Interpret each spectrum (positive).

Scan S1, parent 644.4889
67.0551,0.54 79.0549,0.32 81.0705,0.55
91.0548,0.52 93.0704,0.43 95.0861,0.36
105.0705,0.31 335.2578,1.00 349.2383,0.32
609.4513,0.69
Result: Best ion formula, uncertain: C39H66NO6+. Estimated probability 0.80. Collision energy 27.5.
Assigned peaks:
- m/z 609.4513 C39H61O5+ (loss of H2O + NH3)
- m/z 349.2383 C21H33O4+
- m/z 105.0705 C8H9+
- m/z 95.0861 C7H11+
- m/z 93.0704 C7H9+
- m/z 91.0548 C7H7+
- m/z 81.0705 C6H9+
- m/z 79.0549 C6H7+
- m/z 67.0551 C5H7+

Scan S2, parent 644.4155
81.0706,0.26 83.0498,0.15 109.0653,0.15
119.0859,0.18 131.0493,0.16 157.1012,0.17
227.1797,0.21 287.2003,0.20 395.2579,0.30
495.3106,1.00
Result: Best ion formula, uncertain: C37H58NO8+. Estimated probability 0.69. Collision energy 27.5.
Assigned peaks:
- m/z 495.3106 C31H43O5+ (loss of C6H15NO3)
- m/z 395.2579 C26H35O3+
- m/z 227.1797 C17H23+
- m/z 157.1012 C12H13+
- m/z 131.0493 C9H7O+
- m/z 119.0859 C9H11+
- m/z 109.0653 C7H9O+
- m/z 83.0498 C5H7O+
- m/z 81.0706 C6H9+

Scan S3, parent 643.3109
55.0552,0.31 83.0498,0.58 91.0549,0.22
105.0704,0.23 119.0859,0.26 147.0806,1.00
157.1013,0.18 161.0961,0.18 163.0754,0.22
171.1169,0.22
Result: Likely formula C35H46O11 ([M+H]+, ion C35H47O11+). Estimated probability 0.80. Collision energy 27.5.
Assigned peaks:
- m/z 171.1169 C13H15+
- m/z 163.0754 C10H11O2+
- m/z 161.0961 C11H13O+
- m/z 157.1013 C12H13+
- m/z 147.0806 C10H11O+
- m/z 119.0859 C9H11+
- m/z 105.0704 C8H9+
- m/z 91.0549 C7H7+
- m/z 83.0498 C5H7O+
- m/z 55.0552 C4H7+

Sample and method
Species named by the depositors: Melia azedarach
Instrument: Q Exactive
Study: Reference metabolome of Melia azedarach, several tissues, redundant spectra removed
